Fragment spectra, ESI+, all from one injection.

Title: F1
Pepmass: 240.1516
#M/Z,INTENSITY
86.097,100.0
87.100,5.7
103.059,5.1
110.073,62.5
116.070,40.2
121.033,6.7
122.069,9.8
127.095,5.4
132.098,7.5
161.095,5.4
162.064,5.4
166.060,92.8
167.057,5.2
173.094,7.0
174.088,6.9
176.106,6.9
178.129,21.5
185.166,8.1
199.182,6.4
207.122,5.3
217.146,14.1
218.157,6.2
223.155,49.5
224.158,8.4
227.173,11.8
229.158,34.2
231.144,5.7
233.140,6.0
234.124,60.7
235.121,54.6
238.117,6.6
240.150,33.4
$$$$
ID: Small ions: 86.097 C5H12N+. Commonly read as 86.097 (leucine or isoleucine immonium), though other structures fit. tR 2.1 min.

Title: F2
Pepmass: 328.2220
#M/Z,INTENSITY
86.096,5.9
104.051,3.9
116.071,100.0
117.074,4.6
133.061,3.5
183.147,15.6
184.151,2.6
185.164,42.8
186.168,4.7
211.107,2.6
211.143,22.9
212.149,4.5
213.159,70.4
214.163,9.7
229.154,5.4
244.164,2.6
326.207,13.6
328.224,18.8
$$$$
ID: [M+H]+ of C16H29N3O4; a weak lead is Ile-Val-Pro, CCC(C)C(N)C(=O)NC(C(=O)N1CCCC1C(=O)O)C(C)C or something close to it. Likely class: Carboxylic acids and derivatives. (p = 0.52). tR 2.1 min.
Annotated peaks: 328.224 = C16H30N3O4+ (precursor) | 229.154 = C11H21N2O3+ (C5H9NO lost) | 213.159 = C11H21N2O2+ | 211.143 = C11H19N2O2+ | 185.164 = C10H21N2O+ | 183.147 = C10H19N2O+ | 116.071 = C5H10NO2+ | 86.096 = C5H12N+
Structure candidates for C16H29N3O4 [M+H]+, most likely first: Val-Leu-Pro, CC(C)CC(NC(=O)C(N)C(C)C)C(=O)N1CCCC1C(=O)O: 0.29 | Val-Ile-Pro, CCC(C)C(NC(=O)C(N)C(C)C)C(=O)N1CCCC1C(=O)O: 0.14 | Ile-Val-Pro, CCC(C)C(N)C(=O)NC(C(=O)N1CCCC1C(=O)O)C(C)C: 0.06 | Leu-Val-Pro, CC(C)CC(N)C(=O)NC(C(=O)N1CCCC1C(=O)O)C(C)C: 0.05 | not listed: 0.46

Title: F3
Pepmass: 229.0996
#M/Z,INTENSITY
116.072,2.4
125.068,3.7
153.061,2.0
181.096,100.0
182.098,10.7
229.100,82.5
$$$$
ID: [M+H]+ of C10H16N2O2S; a weak lead is cyclo(methionylpropyl), CSCCC1NC(=O)C2CCCN2C1=O or something close to it. Likely class: Carboxylic acids and derivatives. (p = 0.62). tR 2.1 min.
Annotated peaks: 229.100 = C10H17N2O2S+ (precursor) | 181.096 = C9H13N2O2+ (CH4S lost)
Structure candidates for C10H16N2O2S [M+H]+, most likely first: cyclo(methionylpropyl), CSCCC1NC(=O)C2CCCN2C1=O: 0.62 | not listed: 0.38

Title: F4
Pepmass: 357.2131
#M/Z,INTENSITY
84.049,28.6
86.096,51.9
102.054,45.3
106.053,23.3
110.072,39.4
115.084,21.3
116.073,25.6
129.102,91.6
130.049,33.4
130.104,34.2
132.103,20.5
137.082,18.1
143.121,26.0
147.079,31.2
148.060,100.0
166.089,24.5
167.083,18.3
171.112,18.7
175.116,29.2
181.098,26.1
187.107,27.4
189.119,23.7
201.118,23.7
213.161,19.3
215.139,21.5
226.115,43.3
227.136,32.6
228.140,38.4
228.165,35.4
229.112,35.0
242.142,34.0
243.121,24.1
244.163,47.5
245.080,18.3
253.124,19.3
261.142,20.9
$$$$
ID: Likely formula C16H28N4O5 ([M+H]+, ion C16H29N4O5+). A better scan would help confirm this. (p = 0.85). tR 2.2 min.
Annotated peaks: 261.142 = C11H21N2O5+ (C5H8N2 lost) | 244.163 = C11H22N3O3+ | 228.140 = C15H18NO+ | 227.136 = C6H19N4O5+ | 215.139 = C10H19N2O3+ | 213.161 = C11H21N2O2+ | 187.107 = C8H15N2O3+ | 181.098 = C9H13N2O2+ | 171.112 = C8H15N2O2+ | 167.083 = C8H11N2O2+ | 148.060 = C5H10NO4+ | 132.103 = C6H14NO2+ | 130.049 = C5H8NO3+ | 129.102 = C6H13N2O+ | 110.072 = C5H8N3+ | 102.054 = C4H8NO2+ | 86.096 = C5H12N+
Structure candidates for C16H28N4O5 [M+H]+, most likely first: Pro-Gln-Ile, CCC(C)C(NC(=O)C(CCC(N)=O)NC(=O)C1CCCN1)C(=O)O: 0.14 | not listed: 0.86

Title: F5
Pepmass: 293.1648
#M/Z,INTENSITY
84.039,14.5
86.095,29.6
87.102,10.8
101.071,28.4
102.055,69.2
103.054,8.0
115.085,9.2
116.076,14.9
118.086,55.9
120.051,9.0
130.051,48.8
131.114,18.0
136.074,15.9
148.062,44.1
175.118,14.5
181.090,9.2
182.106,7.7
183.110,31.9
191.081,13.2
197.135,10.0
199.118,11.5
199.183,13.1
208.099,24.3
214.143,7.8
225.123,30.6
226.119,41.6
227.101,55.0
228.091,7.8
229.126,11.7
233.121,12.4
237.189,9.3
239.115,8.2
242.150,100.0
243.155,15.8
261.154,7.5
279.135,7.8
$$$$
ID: Neutral losses: C6H10O5 to 131.114. Small ions: 118.086 C5H12NO2+, 115.085 C5H11N2O+, 102.055 C4H8NO2+, 101.071 C4H9N2O+, 86.095 C5H12N+. Commonly read as 86.095 (leucine or isoleucine immonium), though other structures fit. tR 2.3 min.

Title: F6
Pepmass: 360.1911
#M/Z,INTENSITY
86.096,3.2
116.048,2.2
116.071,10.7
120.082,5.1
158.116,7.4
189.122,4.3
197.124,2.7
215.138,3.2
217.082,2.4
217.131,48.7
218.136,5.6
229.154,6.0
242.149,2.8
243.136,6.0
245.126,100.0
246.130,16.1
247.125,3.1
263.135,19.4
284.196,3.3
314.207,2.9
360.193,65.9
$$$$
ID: [M+H]+ of C19H25N3O4; a weak lead is Pro-Phe-Pro, O=C(NC(Cc1ccccc1)C(=O)N1CCCC1C(=O)O)C1CCCN1 or something close to it. (p = 0.51). tR 2.3 min.
Annotated peaks: 360.193 = C19H26N3O4+ (precursor) | 245.126 = C14H17N2O2+ | 229.154 = C11H21N2O3+ | 189.122 = C8H17N2O3+ | 158.116 = C8H16NO2+ | 120.082 = C8H10N+ | 116.071 = C5H10NO2+
Structure candidates for C19H25N3O4 [M+H]+, most likely first: Pro-Phe-Pro, O=C(NC(Cc1ccccc1)C(=O)N1CCCC1C(=O)O)C1CCCN1: 0.51 | Phe-Pro-Pro, NC(Cc1ccccc1)C(=O)N1CCCC1C(=O)N1CCCC1C(=O)O: 0.10 | not listed: 0.39

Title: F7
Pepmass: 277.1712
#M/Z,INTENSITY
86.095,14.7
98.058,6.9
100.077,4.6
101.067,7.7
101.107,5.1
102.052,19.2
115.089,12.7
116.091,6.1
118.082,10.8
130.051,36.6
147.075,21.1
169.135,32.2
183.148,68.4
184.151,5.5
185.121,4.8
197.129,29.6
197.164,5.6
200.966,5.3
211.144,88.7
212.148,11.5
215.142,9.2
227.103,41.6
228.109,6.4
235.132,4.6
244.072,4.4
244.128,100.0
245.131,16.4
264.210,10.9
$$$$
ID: Small ions: 169.135 C9H17N2O+, 101.107 C5H13N2+, 86.095 C5H12N+. tR 2.4 min.

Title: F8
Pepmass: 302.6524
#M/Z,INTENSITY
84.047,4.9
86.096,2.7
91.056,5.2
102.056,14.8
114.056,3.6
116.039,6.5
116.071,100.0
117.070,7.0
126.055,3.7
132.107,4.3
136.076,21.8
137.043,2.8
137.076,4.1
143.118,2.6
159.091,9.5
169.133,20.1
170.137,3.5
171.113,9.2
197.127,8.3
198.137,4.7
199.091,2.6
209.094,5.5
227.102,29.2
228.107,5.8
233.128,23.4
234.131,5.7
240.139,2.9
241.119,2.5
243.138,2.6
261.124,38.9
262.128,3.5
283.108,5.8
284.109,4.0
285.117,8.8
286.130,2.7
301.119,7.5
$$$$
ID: Small ions: 102.056 C4H8NO2+. tR 2.4 min.

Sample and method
Source: Staphylococcus epidermidis
Instrument: maXis
Study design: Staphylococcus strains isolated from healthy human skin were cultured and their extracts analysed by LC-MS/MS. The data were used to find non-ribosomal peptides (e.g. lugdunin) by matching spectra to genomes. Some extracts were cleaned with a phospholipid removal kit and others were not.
Medium: Tryptic Soy Broth
Extract: methanol
Material: bacterial culture supernatant extract
Setting: healthy human skin isolate
Project: Staphylococcus healthy skin isolates
Accession: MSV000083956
